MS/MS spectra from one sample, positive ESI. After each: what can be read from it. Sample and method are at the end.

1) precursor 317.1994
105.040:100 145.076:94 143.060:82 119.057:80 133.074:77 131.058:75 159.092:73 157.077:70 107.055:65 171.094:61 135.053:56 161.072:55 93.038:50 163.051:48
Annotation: Not annotated. tR 5.1 min.

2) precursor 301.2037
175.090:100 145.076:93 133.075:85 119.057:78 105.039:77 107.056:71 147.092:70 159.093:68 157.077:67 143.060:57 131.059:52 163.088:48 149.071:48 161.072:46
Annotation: Not annotated. tR 5.1 min.

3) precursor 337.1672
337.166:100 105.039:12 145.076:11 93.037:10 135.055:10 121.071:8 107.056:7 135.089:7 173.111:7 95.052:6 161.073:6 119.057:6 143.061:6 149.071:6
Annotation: No annotation. tR 5.1 min.

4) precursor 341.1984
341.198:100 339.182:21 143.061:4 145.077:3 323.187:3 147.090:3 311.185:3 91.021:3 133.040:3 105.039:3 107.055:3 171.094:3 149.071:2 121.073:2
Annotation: Neutral losses: H2O to 323.187. Tentative formulas, best first: C19H25N4O2+ (38% of fragment height). tR 5.2 min.

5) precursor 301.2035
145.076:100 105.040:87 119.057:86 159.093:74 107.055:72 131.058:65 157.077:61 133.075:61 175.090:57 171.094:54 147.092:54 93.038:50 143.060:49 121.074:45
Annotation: No confident match or formula. tR 5.3 min.

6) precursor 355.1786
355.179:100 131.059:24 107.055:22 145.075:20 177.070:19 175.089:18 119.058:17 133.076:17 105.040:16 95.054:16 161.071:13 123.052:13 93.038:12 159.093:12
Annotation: Not annotated. tR 5.1 min.

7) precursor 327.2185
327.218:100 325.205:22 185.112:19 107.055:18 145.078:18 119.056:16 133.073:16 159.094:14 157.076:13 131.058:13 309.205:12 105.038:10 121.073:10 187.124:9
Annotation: Unassigned. tR 5.3 min.

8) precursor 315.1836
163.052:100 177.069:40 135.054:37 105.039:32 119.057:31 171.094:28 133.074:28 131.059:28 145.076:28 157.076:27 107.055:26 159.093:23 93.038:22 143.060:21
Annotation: No confident match or formula. tR 5.2 min.

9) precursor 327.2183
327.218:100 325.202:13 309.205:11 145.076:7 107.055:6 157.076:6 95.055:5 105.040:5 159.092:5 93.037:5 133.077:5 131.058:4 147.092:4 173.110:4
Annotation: Not annotated. tR 5.3 min.

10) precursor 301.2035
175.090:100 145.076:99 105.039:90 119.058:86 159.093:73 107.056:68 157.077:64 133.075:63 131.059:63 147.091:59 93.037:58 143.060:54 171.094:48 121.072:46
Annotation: Not annotated. tR 5.1 min.

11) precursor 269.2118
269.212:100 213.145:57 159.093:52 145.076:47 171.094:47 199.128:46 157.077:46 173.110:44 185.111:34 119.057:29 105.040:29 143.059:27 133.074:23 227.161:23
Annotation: No annotation. tR 5.3 min.

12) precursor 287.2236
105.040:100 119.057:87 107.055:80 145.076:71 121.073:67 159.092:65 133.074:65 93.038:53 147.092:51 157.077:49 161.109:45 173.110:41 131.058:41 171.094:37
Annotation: No annotation. tR 5.3 min.

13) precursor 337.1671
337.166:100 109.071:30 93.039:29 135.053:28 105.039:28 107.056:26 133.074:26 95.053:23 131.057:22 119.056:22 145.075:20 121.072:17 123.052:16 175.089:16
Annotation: Unknown. tR 5.2 min.

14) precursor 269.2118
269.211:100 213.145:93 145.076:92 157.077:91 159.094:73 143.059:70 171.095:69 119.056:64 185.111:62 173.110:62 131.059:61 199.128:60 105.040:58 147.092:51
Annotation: Unassigned. tR 5.3 min.

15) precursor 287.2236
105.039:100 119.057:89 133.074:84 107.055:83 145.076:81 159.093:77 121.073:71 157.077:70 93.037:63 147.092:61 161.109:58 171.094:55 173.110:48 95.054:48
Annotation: Not annotated. tR 5.4 min.

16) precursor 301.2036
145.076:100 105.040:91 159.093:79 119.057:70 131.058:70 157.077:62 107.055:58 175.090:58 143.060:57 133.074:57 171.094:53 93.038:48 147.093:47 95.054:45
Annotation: Not annotated. tR 5.3 min.

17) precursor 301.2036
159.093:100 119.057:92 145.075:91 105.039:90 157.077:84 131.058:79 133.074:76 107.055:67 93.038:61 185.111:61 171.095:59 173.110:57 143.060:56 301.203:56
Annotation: Unassigned. tR 5.3 min.

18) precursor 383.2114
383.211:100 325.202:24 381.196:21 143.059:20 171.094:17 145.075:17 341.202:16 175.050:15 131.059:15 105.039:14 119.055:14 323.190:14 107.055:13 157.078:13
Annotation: Neutral losses: C2H4O2 to 323.190. tR 5.3 min.

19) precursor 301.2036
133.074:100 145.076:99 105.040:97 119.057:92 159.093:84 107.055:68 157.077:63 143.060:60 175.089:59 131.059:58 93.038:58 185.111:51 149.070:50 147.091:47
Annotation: Unassigned. tR 5.2 min.

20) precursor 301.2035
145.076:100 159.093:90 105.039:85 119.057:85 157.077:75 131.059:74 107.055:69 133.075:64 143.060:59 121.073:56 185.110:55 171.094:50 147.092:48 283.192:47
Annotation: Neutral losses: H2O to 283.192. tR 5.4 min.

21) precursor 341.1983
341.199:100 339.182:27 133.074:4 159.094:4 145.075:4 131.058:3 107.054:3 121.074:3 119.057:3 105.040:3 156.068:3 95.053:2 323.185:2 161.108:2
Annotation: Tentative formulas, best first: C19H25N4O2+ (28% of fragment height). tR 5.3 min.

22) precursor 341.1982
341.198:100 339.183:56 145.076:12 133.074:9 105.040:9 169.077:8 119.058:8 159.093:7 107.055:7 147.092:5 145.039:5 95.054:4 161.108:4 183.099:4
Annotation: Fragments with one fitting formula: 169.077 C11H9N2+. Tentative formulas, best first: C19H25N4O2+ (39% of fragment height). tR 5.1 min.

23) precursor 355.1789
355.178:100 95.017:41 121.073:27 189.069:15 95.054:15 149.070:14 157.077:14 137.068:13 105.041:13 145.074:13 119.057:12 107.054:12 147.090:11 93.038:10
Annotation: Unknown. tR 5.2 min.

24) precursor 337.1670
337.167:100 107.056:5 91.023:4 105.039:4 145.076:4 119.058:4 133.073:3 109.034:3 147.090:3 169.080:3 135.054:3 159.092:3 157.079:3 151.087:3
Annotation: Fragments with one fitting formula: 151.087 C8H11N2O+. tR 5.1 min.

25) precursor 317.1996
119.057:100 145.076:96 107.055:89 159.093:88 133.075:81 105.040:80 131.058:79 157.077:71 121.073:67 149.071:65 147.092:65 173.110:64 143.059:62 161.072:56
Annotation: Not annotated. tR 5.4 min.

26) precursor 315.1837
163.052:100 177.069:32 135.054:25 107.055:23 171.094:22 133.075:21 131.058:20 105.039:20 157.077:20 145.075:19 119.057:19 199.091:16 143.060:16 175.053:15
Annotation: Unassigned. tR 5.1 min.

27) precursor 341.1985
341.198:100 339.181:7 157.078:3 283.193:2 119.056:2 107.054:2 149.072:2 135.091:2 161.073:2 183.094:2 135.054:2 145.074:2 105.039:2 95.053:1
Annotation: Unassigned. tR 5.2 min.

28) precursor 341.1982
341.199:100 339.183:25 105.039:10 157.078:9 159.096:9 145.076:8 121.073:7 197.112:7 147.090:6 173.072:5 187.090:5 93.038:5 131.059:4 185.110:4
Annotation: No annotation. tR 5.4 min.

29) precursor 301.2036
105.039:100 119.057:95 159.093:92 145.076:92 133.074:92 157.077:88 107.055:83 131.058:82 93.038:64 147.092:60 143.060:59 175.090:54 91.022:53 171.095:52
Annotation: No annotation. tR 5.2 min.

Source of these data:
Organism: Sarcophyton trocheliophorum
MS platform: maXis
Study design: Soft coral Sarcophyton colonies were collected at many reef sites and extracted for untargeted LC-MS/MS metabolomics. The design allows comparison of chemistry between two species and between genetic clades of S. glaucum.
Preparation in this study: Dried coral extracted with dichloromethane-methanol (1:1); internal standard added; reverse-phase C18 LC, ESI positive, maXis QTOF.
Sample: method: C18 reverse phase, ESI positive, maXis; material: soft coral tissue, dried; extract: dichloromethane-methanol (1:1); latitude and longitude as deposited: 7.54 N, 134.47 E
Dataset: Sarcophyton coral samples from Palau
Keywords: coral
